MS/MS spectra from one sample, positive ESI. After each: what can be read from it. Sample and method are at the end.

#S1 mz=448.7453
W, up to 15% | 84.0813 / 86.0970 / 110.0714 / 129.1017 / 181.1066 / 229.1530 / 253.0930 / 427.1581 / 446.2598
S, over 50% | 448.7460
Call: Low-mass fragments fit 86.0970 C5H12N+, 84.0813 C5H10N+. Formula: undetermined. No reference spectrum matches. tR 2.3 min.

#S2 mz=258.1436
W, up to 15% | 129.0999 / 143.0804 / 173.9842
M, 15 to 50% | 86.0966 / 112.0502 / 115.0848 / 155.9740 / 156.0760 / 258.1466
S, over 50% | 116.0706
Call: Precursor loses C5H7NO3 to 129.0999. Low-mass fragments fit 116.0706 C5H10NO2+, 86.0966 C5H12N+. Ranked ion formulas (unconfirmed): C11H20N3O4+ (score 0.15, explains 50%). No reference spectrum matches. tR 0.8 min.

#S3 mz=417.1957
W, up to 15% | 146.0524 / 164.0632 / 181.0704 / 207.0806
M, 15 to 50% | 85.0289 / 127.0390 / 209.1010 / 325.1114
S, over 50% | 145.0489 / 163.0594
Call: [2M+H]+ of C8H16O6; a weak lead is Eleutheroside C, CCOC1OC(CO)C(O)C(O)C1O or something close to it. Class: Organooxygen compounds. This ion alone may not settle the call. tR 0.6 min.
Assigned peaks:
85.0289 C4H5O2+
127.0390 C6H7O3+
145.0489 C6H9O4+
163.0594 C6H11O5+
181.0704 C6H13O6+
207.0806 C15H11O+
209.1010 C8H17O6+

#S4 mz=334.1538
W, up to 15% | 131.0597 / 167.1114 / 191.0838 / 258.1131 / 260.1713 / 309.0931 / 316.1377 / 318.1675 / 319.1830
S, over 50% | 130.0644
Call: Best ion formula, uncertain: C20H20N3O2+. tR 4.0 min.
Assigned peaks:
130.0644 C9H8N+
131.0597 C8H7N2+
191.0838 C15H11+

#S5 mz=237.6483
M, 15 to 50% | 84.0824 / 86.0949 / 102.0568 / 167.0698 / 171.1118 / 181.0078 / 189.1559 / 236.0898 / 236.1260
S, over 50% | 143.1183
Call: Formula: undetermined. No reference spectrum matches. tR 1.1 min.

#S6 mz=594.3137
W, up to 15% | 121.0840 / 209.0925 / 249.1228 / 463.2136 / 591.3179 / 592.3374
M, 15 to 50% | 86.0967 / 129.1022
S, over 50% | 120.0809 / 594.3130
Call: C28H44N5O9+; most likely C28H43N5O9 as [M+H]+. No structure assigned. This scan alone may not settle the call. tR 3.5 min.
Assigned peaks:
86.0967 C5H12N+
120.0809 C8H10N+
129.1022 C6H13N2O+
209.0925 C10H13N2O3+
249.1228 C13H17N2O3+
594.3130 precursor

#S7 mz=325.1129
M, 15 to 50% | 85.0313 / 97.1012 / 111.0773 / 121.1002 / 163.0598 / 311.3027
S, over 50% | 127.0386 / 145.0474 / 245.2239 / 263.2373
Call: Precursor loses C6H10O5 to 163.0598. Low-mass fragments fit 97.1012 C7H13+. Formula: undetermined. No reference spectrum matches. tR 1.1 min.

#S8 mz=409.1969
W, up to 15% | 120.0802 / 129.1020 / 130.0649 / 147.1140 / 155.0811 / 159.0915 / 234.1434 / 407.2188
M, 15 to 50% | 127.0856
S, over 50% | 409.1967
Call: Low-mass fragments fit 130.0649 C9H8N+, 120.0802 C8H10N+. Formula: undetermined. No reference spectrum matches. tR 2.0 min.

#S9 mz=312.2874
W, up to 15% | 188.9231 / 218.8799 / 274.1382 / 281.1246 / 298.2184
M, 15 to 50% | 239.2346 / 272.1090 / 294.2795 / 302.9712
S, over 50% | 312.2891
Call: Best ion formula, uncertain: C19H38NO2+. tR 8.1 min.

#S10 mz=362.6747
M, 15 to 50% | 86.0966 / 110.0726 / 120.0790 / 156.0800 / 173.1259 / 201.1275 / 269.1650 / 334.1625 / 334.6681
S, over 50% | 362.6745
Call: Low-mass fragments fit 156.0800 C11H10N+, 86.0966 C5H12N+. Formula: undetermined. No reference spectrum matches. tR 3.0 min.

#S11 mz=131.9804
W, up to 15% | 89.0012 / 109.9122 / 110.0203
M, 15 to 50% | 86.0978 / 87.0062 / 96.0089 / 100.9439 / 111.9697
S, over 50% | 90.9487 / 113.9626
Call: Formula: undetermined. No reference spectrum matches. tR 15.0 min.

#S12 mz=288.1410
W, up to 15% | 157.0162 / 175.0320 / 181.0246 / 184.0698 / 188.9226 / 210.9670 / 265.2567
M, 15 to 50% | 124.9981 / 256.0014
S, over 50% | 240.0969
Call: Formula: undetermined. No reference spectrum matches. tR 7.7 min.

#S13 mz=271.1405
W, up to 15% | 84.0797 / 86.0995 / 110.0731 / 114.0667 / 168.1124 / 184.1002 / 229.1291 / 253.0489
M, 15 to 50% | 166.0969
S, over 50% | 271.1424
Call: Precursor loses C2H2O to 229.1291. Low-mass fragments fit 84.0797 C5H10N+. Formula: undetermined. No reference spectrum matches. tR 0.8 min.

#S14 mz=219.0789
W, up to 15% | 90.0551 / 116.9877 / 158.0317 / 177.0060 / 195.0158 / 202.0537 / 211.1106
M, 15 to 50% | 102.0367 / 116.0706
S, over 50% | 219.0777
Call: Precursor loses NH3 to 202.0537. Ranked ion formulas (unconfirmed): C8H15N2O3S+ (score 0.79, explains 45%). The first would be C8H14N2O3S as [M+H]+. If C8H15N2O3S+: fragment formulas: 202.0537 C8H12NO3S+, 116.0706 C5H10NO2+, 102.0367 C4H8NS+, 90.0551 C3H8NO2+. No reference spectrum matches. tR 1.0 min.

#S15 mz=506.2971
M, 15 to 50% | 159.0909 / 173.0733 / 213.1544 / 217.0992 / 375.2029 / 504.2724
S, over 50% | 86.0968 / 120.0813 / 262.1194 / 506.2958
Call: Low-mass fragments fit 120.0813 C8H10N+, 86.0968 C5H12N+. Formula: undetermined. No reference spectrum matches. tR 3.6 min.

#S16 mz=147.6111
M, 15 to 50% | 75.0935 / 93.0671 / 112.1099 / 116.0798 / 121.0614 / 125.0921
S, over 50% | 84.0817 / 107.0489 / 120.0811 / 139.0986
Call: Formula: undetermined. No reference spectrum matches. tR 0.9 min.

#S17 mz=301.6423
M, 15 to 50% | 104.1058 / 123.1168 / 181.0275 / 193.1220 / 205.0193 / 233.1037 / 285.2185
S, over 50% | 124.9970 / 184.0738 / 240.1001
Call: Formula: undetermined. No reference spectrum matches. tR 7.5 min.

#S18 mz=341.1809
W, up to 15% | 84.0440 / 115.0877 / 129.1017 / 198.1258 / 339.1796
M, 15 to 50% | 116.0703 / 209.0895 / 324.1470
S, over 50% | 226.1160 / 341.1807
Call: Low-mass fragments fit 116.0703 C5H10NO2+, 84.0440 C4H6NO+. Formula: undetermined. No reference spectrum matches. tR 1.5 min.

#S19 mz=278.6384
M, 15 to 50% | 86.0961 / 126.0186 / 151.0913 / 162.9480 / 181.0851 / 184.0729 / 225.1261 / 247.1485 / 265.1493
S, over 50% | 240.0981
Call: Formula: undetermined. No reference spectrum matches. tR 6.7 min.

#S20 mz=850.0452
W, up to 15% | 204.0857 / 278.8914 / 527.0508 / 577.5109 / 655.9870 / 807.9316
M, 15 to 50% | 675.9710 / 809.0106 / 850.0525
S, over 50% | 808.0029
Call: Precursor loses C3H6 to 808.0029. Formula: undetermined. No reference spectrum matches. tR 10.5 min.

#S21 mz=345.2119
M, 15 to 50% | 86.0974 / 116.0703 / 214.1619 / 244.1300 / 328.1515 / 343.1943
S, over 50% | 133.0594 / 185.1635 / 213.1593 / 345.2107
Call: Best ion formula, uncertain: C15H29N4O5+. This spectrum alone may not be enough to confirm it. tR 1.5 min.
Assigned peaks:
86.0974 C5H12N+
116.0703 C5H10NO2+
133.0594 C4H9N2O3+
185.1635 C10H21N2O+
213.1593 C11H21N2O2+
345.2107 precursor
Chance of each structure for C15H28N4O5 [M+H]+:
Val-Asn-Leu, CC(C)CC(NC(=O)C(CC(N)=O)NC(=O)C(N)C(C)C)C(=O)O, p=8%
Val-Asn-Ile, CCC(C)C(NC(=O)C(CC(N)=O)NC(=O)C(N)C(C)C)C(=O)O, p=3%
none of these, p=89%

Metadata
Species: Mus musculus
Mass spectrometer: maXis
Study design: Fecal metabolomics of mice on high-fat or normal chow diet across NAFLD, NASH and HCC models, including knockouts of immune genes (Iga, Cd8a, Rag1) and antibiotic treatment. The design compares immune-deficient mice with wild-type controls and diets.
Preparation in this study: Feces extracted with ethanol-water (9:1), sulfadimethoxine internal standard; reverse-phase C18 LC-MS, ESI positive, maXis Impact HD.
Genotype: wild type
Method: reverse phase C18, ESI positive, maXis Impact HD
Time: 6 months
Material: feces
Health: NASH, obesity
Strain: C57Bl/6
Antibiotics: none
Extract: ethanol-water (9:1)
Treatment: high-fat diet
Project: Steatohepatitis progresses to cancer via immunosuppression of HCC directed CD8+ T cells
